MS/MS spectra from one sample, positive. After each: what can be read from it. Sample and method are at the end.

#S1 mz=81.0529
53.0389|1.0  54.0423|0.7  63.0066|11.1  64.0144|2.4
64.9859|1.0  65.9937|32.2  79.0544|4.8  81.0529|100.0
Best ion formula, uncertain: C5H6N+. What was isolated is the M+1 isotope of that ion. Elutes at 16.0 min.

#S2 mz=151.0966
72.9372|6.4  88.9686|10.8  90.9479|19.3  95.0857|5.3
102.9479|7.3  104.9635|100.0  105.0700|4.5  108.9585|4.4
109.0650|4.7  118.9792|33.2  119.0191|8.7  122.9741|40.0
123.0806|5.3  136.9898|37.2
Ion C6H15O4+, likely [M+H]+ of C6H14O4; structure open. Some main peaks are unassigned, so the spectrum may be mixed. Elutes at 16.0 min.

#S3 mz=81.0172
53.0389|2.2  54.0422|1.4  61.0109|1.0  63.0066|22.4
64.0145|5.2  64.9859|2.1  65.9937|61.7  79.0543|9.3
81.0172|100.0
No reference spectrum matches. No confident formula. Mass differences fit H2O to 63.0066. Elutes at 16.0 min.

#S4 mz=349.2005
107.0859|10.4[C8H11+]  109.1013|12.2[C8H13+]  121.1017|7.1[C9H13+]  159.1171|7.7[C12H15+]
267.1748|10.9[C19H23O+ (CH6O4 lost)]  271.1698|7.5[C18H23O2+ (C2H6O3 lost)]  285.1485|8.5[C18H21O3+ (C2H8O2 lost)]  285.1852|36.4[C19H25O2+ (CH2O2 + H2O lost)]
303.1589|7.7[C18H23O4+ (C2H6O lost)]  303.1954|15.3[C19H27O3+ (CH2O2 lost)]  313.1802|12.3[C20H25O3+ (2 H2O lost)]  331.1523|13.5
331.1893|26.8  349.2015|100.0[C20H29O5+ precursor]
Ion C20H29O5+, likely [M+H]+ of C20H28O5; structure open. Confidence 0.89. Elutes at 16.1 min.

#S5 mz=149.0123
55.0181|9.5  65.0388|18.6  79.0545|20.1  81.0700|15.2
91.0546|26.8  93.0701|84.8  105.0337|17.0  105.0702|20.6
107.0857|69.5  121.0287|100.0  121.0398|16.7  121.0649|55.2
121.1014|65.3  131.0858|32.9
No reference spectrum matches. No confident formula. Fragments with one fitting formula: 55.0181 C3H3O+. Elutes at 16.0 min.

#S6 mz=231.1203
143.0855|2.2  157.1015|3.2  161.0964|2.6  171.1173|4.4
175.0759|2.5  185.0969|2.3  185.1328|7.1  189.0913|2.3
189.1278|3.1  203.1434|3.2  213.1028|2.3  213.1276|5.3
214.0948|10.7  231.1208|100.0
Best ion formula, uncertain: C14H16NO2+. What was isolated is the M+1 isotope of that ion. Confidence 0.78. Elutes at 16.0 min.

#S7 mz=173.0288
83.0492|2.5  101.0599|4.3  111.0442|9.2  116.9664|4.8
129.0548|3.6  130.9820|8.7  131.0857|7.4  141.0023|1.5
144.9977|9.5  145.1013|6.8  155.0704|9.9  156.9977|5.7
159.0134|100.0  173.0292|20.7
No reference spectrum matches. No confident formula. Fragments with one fitting formula: 111.0442 C6H7O2+. Elutes at 16.1 min.

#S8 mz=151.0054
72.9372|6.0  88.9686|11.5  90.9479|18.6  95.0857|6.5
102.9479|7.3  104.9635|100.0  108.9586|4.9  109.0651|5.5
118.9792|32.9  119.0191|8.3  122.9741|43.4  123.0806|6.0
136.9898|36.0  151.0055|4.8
Reads as inorganic or metal-containing ion. Confidence 0.80. Elutes at 16.0 min.

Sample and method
Mass spectrometer: Q Exactive HF
Study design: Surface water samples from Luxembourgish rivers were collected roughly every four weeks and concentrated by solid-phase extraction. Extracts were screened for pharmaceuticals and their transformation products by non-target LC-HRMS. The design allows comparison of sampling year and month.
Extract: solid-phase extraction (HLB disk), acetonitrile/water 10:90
Method: LC-HRMS Q Exactive HF, positive mode
Material: river surface water
Setting: river, Luxembourg monitoring
Title: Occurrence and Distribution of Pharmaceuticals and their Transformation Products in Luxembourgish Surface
